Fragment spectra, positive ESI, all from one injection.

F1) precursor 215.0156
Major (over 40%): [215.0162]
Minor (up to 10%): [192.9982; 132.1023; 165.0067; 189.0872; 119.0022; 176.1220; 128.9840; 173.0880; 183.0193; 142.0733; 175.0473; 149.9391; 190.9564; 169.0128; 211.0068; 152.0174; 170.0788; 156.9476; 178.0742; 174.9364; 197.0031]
Tentative composition C6H8NaO7+. This ion alone may not settle the call. Observed at 0.4 min.

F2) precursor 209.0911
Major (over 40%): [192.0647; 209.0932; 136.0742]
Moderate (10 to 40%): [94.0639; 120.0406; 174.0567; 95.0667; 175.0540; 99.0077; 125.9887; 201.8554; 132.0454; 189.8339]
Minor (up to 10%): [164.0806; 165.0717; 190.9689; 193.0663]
Tentative composition C10H13N2O3+. A better scan would help confirm this. Observed at 0.9 min.

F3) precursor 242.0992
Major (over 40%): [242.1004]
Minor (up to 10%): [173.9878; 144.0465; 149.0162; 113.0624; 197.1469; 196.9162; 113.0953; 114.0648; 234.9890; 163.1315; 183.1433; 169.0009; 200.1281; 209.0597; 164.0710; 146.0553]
Ion formula C9H17NNaO5+; adduct and structure open. This ion alone may not settle the call. Observed at 1.6 min.

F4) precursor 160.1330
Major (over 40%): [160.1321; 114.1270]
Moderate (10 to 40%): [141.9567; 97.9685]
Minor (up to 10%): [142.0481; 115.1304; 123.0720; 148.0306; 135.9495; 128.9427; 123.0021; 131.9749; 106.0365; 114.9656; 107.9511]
Ion formula C8H18NO2+; adduct and structure open. Class: Carboxylic acids and derivatives. A better scan would help confirm this. Observed at 1.9 min.
Peak assignments: 160.1321 = precursor; 114.1270 = C7H16N+ loss of CH2O2

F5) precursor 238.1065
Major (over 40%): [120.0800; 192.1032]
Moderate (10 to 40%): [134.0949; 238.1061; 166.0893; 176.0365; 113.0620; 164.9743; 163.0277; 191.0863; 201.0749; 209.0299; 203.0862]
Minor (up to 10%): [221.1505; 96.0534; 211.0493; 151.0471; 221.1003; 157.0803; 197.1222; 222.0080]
Likely formula C12H15NO4 ([M+H]+, ion C12H16NO4+). Class: Carboxylic acids and derivatives. Observed at 2.1 min.
Peak assignments: 238.1061 = precursor; 192.1032 = C11H14NO2+ loss of CH2O2; 163.0277 = C8H5NO3+•; 120.0800 = C8H10N+
Ranked candidates for C12H15NO4 [M+H]+: N-lactoyl-phenylalanine, CC(O)C(=O)NC(Cc1ccccc1)C(=O)O 44%; 2-[(2-methoxyacetyl)amino]-3-phenylpropanoic acid, COCC(=O)NC(Cc1ccccc1)C(=O)O 4%; other 52%

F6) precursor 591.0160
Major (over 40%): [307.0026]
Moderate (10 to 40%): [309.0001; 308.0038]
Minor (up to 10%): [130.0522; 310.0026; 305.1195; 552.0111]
Ion formula C20H18Cl2N8NaO4S2+; adduct and structure open. A better scan would help confirm this. Observed at 2.1 min.
Peak assignments: 552.0111 = C20H16Cl2N7O4S2+ loss of H2NNa

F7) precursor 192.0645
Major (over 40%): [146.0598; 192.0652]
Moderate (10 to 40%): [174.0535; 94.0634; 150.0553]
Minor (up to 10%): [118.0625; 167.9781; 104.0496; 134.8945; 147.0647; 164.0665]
Likely formula C10H9NO3 ([M+H]+, ion C10H10NO3+). A better scan would help confirm this. Observed at 2.3 min.
Peak assignments: 192.0652 = precursor; 150.0553 = C8H8NO2+ loss of C2H2O; 146.0598 = C9H8NO+ loss of CH2O2; 104.0496 = C7H6N+ loss of C3H4O3

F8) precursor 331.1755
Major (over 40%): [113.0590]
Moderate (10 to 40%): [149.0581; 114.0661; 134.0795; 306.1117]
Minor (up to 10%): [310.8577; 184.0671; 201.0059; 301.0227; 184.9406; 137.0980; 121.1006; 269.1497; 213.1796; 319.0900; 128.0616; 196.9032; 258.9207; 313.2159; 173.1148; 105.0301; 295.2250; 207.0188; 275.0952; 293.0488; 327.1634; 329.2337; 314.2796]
Tentative composition C16H27O7+. Observed at 3.0 min.
Peak assignments: 121.1006 = C9H13+; 113.0590 = C6H9O2+
Ranked candidates for C16H26O7 [M+H]+: Tetraethylene glycol dimethacrylate, C=C(C)C(=O)OCCOCCOCCOCCOC(=O)C(=C)C 39%; other 61%

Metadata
Organism or sample type: Mus musculus
Instrument: maXis
Preparation in this study: Tissue and biofluid extracts analysed by LC-MS/MS on a Bruker maXis qTOF; dilution series and pooled mixes included as quality controls.
Material: fluid
Treatment: saline, no Streptococcus
Title: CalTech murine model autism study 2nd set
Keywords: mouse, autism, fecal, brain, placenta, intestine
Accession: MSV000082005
